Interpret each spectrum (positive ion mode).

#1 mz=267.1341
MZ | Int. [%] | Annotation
267.134 | 100 | precursor
137.046 | 43 | 
84.081 | 32 | C5H10N+
130.087 | 23 | C6H12NO2+
96.044 | 11 | C5H6NO+
126.092 | 10 | C7H12NO+
172.097 | 6 | C8H14NO3+
136.062 | 5 | 
85.065 | 4 | C5H9O+
86.097 | 4 | C5H12N+
The ion is C13H19N2O4+. A better scan would help confirm this. tR 0.3 min.
Possible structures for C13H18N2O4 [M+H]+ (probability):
0.10 CC(=O)NC(CCCCn1ccc(=O)cc1)C(=O)O (in silico)
0.03 CC(=O)NC(CCCC[n+]1cccc(O)c1)C(=O)[O-] (in silico)
0.87 something else

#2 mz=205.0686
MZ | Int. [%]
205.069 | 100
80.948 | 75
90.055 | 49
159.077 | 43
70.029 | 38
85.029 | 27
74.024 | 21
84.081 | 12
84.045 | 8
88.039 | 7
Small ions: 159.077 C6H11N2O3+, 88.039 C3H6NO2+, 84.081 C5H10N+, 84.045 C4H6NO+, 74.024 C2H4NO2+, 70.029 C3H4NO+. Commonly read as 84.081 (lysine or pipecolate immonium), though other structures fit. tR 0.3 min.

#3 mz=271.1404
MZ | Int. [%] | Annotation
271.140 | 100 | precursor
166.098 | 57 | C8H12N3O+
122.072 | 40 | C6H8N3+
214.007 | 34 | 
229.130 | 29 | C9H17N4O3+
70.065 | 25 | C4H8N+
114.066 | 23 | C4H8N3O+
110.071 | 22 | C5H8N3+
178.946 | 21 | 
116.071 | 21 | C5H10NO2+
Tentatively CC(=O)NC(CCCNc1nc(O)c(C)[nH]1)C(=O)O (C11H18N4O4, [M+H]+). Likely class: Carboxylic acids and derivatives. tR 0.3 min.
Possible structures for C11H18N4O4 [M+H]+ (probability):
0.56 CC(=O)NC(CCCNc1nc(O)c(C)[nH]1)C(=O)O
0.44 something else

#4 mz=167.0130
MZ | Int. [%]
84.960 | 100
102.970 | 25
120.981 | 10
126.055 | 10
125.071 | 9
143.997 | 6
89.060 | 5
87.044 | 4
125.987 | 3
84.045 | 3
Reads as calcium adduct ion (CaC5H7N2O2+). tR 0.2 min.

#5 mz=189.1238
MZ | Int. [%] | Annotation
130.050 | 100 | C5H8NO3+
60.081 | 61 | C3H10N+
84.081 | 39 | C5H10N+
70.029 | 26 | C3H4NO+
130.087 | 25 | C6H12NO2+
145.061 | 21 | C5H9N2O3+
76.040 | 19 | C2H6NO2+
126.092 | 18 | C7H12NO+
189.124 | 14 | precursor
74.024 | 10 | C2H4NO2+
C8H17N2O3+; most likely C8H16N2O3 as [M+H]+. No structure assigned. Likely class: Carboxylic acids and derivatives. tR 0.3 min.
Possible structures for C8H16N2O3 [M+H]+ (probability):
0.09 N-alpha-acetyllysine, CC(=O)NC(CCCCN)C(=O)O
0.03 CC(C)NC(=O)CCC(N)C(=O)O
0.88 something else

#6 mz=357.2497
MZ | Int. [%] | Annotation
357.250 | 100 | precursor
84.081 | 26 | C5H10N+
72.081 | 23 | C4H10N+
229.155 | 19 | C11H21N2O3+
70.065 | 17 | C4H8N+
142.087 | 15 | C7H12NO2+
241.030 | 10 | 
124.076 | 9 | C7H10NO+
144.988 | 8 | 
178.946 | 6 | 
Best ion formula, uncertain: C17H33N4O4+. A better scan would help confirm this. tR 0.2 min.

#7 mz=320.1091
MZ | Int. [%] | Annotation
84.081 | 100 | C5H10N+
164.930 | 75 | 
148.061 | 59 | C5H10NO4+
130.087 | 45 | C6H12NO2+
130.050 | 43 | C5H8NO3+
147.113 | 38 | C6H15N2O2+
84.045 | 33 | C4H6NO+
70.029 | 33 | C3H4NO+
127.051 | 32 | C5H7N2O2+
159.077 | 31 | C6H11N2O3+
[M+H]+ of C11H17N3O8; a weak lead is Asp-Gly-Glu, NC(CC(=O)O)C(=O)NCC(=O)NC(CCC(=O)O)C(=O)O or something close to it. tR 0.3 min.
Possible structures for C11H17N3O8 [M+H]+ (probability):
0.60 Asp-Gly-Glu, NC(CC(=O)O)C(=O)NCC(=O)NC(CCC(=O)O)C(=O)O
0.03 Gly-Asp-Glu, NCC(=O)NC(CC(=O)O)C(=O)NC(CCC(=O)O)C(=O)O
0.37 something else

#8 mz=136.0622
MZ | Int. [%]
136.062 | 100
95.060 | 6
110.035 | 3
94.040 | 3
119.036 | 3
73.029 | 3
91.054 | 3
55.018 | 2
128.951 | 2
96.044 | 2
Best ion formula, uncertain: C5H6N5+. tR 0.3 min.

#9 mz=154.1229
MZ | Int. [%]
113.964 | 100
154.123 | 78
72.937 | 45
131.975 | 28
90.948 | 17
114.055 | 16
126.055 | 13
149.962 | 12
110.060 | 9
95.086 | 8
Best ion formula, uncertain: C9H16NO+. A better scan would help confirm this. Some main peaks are unassigned, so the spectrum may be mixed. tR 0.2 min.

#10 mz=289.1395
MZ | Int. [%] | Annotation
289.140 | 100 | precursor
116.071 | 55 | C5H10NO2+
70.065 | 37 | C4H8N+
271.129 | 26 | C12H19N2O5+
187.108 | 20 | C8H15N2O3+
84.081 | 18 | C5H10N+
115.087 | 17 | C5H11N2O+
72.081 | 17 | C4H10N+
217.097 | 15 | C12H13N2O2+
175.087 | 13 | C10H11N2O+
C12H21N2O6+; most likely C12H20N2O6 as [M+H]+. No structure assigned. A better scan would help confirm this. tR 0.3 min.
Possible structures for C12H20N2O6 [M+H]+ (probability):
0.08 4-[6-(2,3,4-trihydroxybutyl)pyrazin-2-yl]butane-1,2,3-triol, OCC(O)C(O)Cc1cncc(CC(O)C(O)CO)n1
0.06 4-[5-(2,3,4-trihydroxybutyl)pyrazin-2-yl]butane-1,2,3-triol, OCC(O)C(O)Cc1cnc(CC(O)C(O)CO)cn1 (in silico)
0.04 1-[5-(3,4-dihydroxybutyl)pyrazin-2-yl]butane-1,2,3,4-tetrol, OCC(O)CCc1cnc(C(O)C(O)C(O)CO)cn1
0.82 something else

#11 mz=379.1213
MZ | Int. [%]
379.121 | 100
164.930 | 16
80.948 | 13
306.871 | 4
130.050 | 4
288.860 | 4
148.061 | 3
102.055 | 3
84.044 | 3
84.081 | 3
Small ions: 130.050 C5H8NO3+, 102.055 C4H8NO2+, 84.081 C5H10N+, 84.044 C4H6NO+. Commonly read as 84.081 (lysine or pipecolate immonium), 84.044 (glutamate or glutamine fragment), though other structures fit. tR 0.3 min.

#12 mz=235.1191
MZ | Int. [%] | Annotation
235.119 | 100 | precursor
86.097 | 33 | C5H12N+
110.071 | 25 | C5H8N3+
70.065 | 21 | C4H8N+
144.066 | 21 | 
84.081 | 16 | C5H10N+
126.055 | 14 | C6H8NO2+
72.081 | 13 | C4H10N+
176.066 | 11 | 
190.144 | 11 | 
C11H15N4O2+; most likely C11H14N4O2 as [M+H]+. No structure assigned. tR 0.3 min.
Possible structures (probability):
0.48 Cyclo(his-pro), O=C1C(Cc2cnc[nH]2)N=C(O)C2CCCN12 as [M+H]+
0.20 Pro-His, O=C(O)C(Cc1cnc[nH]1)NC(=O)C1CCCN1 as [M+H-H2O]+
0.32 something else

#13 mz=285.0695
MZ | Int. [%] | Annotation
285.070 | 100 | precursor
164.930 | 68 | 
70.065 | 38 | C4H8N+
80.948 | 29 | 
189.087 | 24 | C7H13N2O4+
156.027 | 23 | C4H7NNaO4+
170.042 | 21 | C5H9NNaO4+
152.032 | 21 | C5H7NNaO3+
127.087 | 18 | C6H11N2O+
93.055 | 18 | C3H9O3+
The ion is C9H14N2NaO7+. tR 0.3 min.

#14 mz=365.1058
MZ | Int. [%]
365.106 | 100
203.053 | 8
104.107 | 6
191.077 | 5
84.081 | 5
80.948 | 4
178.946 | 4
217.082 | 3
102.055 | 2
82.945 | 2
Neutral losses: C6H10O5 to 203.053. Small ions: 104.107 C5H14NO+, 102.055 C4H8NO2+, 84.081 C5H10N+. Commonly read as 104.107 (choline), 84.081 (lysine or pipecolate immonium), though other structures fit. tR 0.3 min.

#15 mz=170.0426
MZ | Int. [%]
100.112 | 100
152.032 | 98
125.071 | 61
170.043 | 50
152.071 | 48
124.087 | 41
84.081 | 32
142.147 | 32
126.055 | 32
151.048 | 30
Best ion formula, uncertain: C5H9NNaO4+. A better scan would help confirm this. Some main peaks are unassigned, so the spectrum may be mixed. tR 0.2 min.

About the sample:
Source: Mus musculus
MS platform: Q Exactive
Material: feces
Treatment: mono-colonized with Parabacteroides merdae
Dataset: Mono-Colonized GF Reporter Mice
